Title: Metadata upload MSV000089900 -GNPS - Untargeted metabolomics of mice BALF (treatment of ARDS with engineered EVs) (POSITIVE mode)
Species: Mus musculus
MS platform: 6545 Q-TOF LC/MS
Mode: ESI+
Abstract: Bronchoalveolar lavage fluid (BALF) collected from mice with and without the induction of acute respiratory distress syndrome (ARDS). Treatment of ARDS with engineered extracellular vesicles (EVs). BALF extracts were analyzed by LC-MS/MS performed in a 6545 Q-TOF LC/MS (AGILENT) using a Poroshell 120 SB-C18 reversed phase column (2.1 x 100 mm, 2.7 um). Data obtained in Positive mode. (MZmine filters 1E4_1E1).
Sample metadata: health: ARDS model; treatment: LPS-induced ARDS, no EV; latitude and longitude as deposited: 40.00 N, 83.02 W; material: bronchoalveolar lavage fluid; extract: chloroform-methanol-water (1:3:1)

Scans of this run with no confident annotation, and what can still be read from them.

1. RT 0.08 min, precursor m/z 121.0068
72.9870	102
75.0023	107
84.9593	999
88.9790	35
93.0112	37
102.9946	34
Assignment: Likely inorganic or metal-containing ion. Estimated probability 0.80.

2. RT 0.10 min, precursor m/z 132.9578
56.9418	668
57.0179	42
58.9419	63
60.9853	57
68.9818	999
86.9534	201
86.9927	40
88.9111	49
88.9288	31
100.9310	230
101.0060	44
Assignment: Likely inorganic or metal-containing ion. Estimated probability 0.80.

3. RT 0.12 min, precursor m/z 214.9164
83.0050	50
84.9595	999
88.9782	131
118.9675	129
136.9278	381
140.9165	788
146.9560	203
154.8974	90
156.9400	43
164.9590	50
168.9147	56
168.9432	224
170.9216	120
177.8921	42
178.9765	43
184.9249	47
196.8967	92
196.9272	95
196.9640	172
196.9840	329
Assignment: Likely inorganic or metal-containing ion. Estimated probability 0.80.

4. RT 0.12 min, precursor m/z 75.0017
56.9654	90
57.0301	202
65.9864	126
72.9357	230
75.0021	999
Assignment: Likely inorganic or metal-containing ion. A better scan would help confirm this. Estimated probability 0.78.

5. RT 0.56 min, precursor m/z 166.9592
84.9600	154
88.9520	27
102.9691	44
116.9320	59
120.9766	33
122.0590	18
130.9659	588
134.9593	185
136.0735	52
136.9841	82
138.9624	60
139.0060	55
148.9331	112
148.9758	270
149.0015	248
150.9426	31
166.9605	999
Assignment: Likely inorganic or metal-containing ion. Estimated probability 0.80.

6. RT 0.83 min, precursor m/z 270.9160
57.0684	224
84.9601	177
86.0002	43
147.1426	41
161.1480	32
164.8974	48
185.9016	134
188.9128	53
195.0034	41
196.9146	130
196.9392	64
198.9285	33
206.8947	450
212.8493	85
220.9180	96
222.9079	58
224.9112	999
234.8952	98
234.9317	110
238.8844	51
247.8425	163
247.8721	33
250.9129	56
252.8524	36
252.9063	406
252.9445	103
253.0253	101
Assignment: Likely inorganic or metal-containing ion. A better scan would help confirm this. Estimated probability 0.66.

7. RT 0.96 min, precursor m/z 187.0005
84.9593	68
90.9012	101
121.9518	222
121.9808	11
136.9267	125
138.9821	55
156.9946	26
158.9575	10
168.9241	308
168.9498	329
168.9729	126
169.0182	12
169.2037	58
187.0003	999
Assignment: Likely inorganic or metal-containing ion. A better scan would help confirm this. Estimated probability 0.70.

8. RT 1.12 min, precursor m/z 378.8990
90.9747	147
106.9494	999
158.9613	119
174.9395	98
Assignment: Likely inorganic or metal-containing ion. Estimated probability 0.80.
